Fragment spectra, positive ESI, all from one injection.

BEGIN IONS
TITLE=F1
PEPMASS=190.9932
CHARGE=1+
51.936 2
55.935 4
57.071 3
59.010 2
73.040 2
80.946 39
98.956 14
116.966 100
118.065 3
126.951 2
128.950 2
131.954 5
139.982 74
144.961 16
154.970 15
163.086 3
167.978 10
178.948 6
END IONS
Reads as inorganic or metal-containing ion. RT 3.7 min.

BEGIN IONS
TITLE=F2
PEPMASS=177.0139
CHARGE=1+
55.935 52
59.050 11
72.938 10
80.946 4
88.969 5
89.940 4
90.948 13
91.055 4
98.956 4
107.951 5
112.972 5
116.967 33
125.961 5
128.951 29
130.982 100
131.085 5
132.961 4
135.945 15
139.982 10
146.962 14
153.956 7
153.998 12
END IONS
Reads as inorganic or metal-containing ion. RT 3.5 min.

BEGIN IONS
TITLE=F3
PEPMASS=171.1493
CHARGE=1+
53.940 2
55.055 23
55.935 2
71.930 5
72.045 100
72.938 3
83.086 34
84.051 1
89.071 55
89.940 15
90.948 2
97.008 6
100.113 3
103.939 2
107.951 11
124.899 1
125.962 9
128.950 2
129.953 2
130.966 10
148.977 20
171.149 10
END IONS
[M+H]+ of C9H18N2O; best candidate, uncertain: 3-Cyclohexyl-1,1-dimethylurea, CN(C)C(=O)NC1CCCCC1. RT 3.7 min.
Chance of each structure for C9H18N2O [M+H]+: 3-Cyclohexyl-1,1-dimethylurea, CN(C)C(=O)NC1CCCCC1 54% | other 46%

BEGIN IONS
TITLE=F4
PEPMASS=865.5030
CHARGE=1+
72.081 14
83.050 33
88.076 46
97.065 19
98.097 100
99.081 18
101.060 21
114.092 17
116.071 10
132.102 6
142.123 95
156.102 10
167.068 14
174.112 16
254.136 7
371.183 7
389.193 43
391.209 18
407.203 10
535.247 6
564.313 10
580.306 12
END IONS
Likely Spiramycin, COC1C(O)CC(=O)OC(C)CC=CC=CC(OC2CCC(N(C)C)C(C)O2)C(C)CC(CC=O)C1OC1OC(C)C(OC2CC(C)(O)C(O)C(C)O2)C(N(C)C)C1O (C43H74N2O14, [M+Na]+). Likely class: Organooxygen compounds. RT 3.8 min.
Chance of each structure for C43H74N2O14 [M+Na]+: Spiramycin, COC1C(O)CC(=O)OC(C)CC=CC=CC(OC2CCC(N(C)C)C(C)O2)C(C)CC(CC=O)C1OC1OC(C)C(OC2CC(C)(O)C(O)C(C)O2)C(N(C)C)C1O 87% | COC1C(O)CC(=O)OC(C)CC=CC=CC(OC2CCC(N(C)C)C(O)O2)C(C)CC(CC=O)C1OC1OC(C)C(OC2CC(C)(C)C(O)C(C)O2)C(N(C)C)C1O 4% | other 9%

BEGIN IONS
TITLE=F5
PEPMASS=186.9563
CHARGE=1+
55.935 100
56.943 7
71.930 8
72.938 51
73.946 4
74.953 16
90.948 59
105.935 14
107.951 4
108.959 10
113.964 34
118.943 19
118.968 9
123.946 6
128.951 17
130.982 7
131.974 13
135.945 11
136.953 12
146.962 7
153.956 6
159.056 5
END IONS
Reads as inorganic or metal-containing ion. RT 3.5 min.

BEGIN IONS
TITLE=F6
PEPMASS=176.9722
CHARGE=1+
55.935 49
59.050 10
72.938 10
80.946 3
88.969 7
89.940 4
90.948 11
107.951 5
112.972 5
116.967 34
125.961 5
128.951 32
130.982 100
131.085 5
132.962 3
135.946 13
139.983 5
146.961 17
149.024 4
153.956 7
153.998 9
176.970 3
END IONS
Reads as inorganic or metal-containing ion. RT 3.2 min.

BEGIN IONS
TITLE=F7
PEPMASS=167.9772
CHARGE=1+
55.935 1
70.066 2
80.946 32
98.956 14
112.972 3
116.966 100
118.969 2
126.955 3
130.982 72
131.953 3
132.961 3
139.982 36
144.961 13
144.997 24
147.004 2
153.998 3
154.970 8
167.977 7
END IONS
Reads as inorganic or metal-containing ion. RT 3.2 min.

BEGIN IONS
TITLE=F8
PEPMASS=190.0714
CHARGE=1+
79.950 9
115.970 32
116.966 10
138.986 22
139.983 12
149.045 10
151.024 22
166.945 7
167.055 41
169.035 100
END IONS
Reads as siloxane background ion. This scan alone may not settle the call. RT 3.9 min.

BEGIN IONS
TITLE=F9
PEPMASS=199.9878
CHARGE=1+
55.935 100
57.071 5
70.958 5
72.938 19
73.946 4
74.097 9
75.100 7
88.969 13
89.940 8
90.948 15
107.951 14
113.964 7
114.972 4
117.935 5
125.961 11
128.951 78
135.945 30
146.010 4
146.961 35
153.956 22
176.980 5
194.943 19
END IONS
Reads as inorganic or metal-containing ion. RT 3.9 min.

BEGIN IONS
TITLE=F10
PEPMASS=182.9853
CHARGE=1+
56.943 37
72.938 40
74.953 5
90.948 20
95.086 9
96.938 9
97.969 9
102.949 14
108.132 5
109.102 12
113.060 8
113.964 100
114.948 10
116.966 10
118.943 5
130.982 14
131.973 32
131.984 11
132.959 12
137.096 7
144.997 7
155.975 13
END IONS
Reads as inorganic or metal-containing ion. RT 3.5 min.

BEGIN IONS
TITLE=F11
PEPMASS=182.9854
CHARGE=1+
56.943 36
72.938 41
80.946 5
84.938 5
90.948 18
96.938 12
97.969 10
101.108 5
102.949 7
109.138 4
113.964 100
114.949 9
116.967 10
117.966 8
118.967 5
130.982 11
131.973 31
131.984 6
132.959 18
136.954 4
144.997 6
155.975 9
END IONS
Reads as inorganic or metal-containing ion. RT 3.1 min.

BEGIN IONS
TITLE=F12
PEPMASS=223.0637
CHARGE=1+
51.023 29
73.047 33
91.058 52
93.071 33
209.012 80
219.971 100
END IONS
Reads as inorganic or metal-containing ion. This scan alone may not settle the call. RT 3.5 min.

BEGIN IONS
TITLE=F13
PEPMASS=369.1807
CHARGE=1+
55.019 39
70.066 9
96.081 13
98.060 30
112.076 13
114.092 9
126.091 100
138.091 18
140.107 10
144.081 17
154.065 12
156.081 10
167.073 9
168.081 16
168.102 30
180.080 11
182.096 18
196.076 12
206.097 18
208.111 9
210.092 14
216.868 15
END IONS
C21H25N2O4+; most likely C21H24N2O4 as [M+H]+. No structure assigned. RT 3.9 min.

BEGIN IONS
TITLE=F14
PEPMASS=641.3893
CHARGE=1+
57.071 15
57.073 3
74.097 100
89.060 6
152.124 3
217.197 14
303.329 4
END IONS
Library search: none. No formula scored well. Small ions: 89.060 C4H9O2+, 74.097 C4H12N+. RT 3.3 min.

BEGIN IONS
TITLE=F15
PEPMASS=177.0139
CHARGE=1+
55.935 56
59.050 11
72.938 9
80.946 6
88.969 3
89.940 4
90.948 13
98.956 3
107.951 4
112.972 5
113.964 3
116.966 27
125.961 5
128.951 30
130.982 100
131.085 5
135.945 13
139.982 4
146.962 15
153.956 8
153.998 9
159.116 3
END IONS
Reads as inorganic or metal-containing ion. RT 3.1 min.

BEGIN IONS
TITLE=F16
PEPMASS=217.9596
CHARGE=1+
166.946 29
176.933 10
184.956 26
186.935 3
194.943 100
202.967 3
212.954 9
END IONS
Reads as inorganic or metal-containing ion. RT 3.4 min.

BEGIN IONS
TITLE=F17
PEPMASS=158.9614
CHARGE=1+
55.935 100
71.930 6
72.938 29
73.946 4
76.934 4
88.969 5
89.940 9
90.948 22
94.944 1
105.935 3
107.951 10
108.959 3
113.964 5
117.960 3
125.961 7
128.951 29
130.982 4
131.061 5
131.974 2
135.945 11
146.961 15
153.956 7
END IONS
Reads as inorganic or metal-containing ion. RT 3.9 min.

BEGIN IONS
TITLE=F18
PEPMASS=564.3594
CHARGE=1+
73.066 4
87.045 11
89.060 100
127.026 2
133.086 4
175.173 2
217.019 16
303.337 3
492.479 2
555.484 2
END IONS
[M+NH4]+ of C24H50O13; best candidate, uncertain: dodecaethylene glycol, OCCOCCOCCOCCOCCOCCOCCOCCOCCOCCOCCOCCO. RT 3.7 min.
Chance of each structure for C24H50O13 [M+NH4]+: dodecaethylene glycol, OCCOCCOCCOCCOCCOCCOCCOCCOCCOCCOCCOCCO 55% | other 45%

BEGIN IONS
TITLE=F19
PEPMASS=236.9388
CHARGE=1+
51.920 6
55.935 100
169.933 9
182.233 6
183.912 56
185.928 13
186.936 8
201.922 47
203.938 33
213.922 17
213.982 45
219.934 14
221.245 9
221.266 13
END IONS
Reads as inorganic or metal-containing ion. RT 3.5 min.

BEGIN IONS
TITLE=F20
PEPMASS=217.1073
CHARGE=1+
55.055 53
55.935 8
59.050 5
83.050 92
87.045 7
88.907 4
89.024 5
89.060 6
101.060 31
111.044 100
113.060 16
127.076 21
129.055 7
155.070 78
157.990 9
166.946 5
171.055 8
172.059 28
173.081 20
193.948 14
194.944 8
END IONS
C10H17O5+; most likely C10H16O5 as [M+H]+. No structure assigned. RT 3.6 min.
Chance of each structure: Lactone G (AA-DEG), O=C1CCCCC(=O)OCCOCCO1 as [M+H]+ 30% | bis(2-hydroxyethyl) hexanedioate, O=C(CCCCC(=O)OCCO)OCCO as [M+H-H2O]+ 14% | other 56%

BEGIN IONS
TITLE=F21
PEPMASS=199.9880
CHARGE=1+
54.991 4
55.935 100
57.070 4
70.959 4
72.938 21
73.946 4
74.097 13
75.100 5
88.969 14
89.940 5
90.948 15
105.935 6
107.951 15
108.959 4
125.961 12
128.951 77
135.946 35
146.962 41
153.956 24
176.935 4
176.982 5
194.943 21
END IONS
Reads as inorganic or metal-containing ion. RT 3.4 min.

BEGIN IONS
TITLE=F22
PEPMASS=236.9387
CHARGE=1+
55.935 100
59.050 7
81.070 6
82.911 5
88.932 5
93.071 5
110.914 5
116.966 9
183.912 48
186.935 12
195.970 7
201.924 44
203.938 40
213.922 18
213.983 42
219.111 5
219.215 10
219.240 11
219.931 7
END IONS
Reads as inorganic or metal-containing ion. RT 3.0 min.

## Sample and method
Mass spectrometer: Q Exactive HF
Preparation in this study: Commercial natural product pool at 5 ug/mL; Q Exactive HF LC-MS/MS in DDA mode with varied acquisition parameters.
Sample: method: DDA, NCE 50; material: commercial natural products pool; dose: 5 ug/mL
Title: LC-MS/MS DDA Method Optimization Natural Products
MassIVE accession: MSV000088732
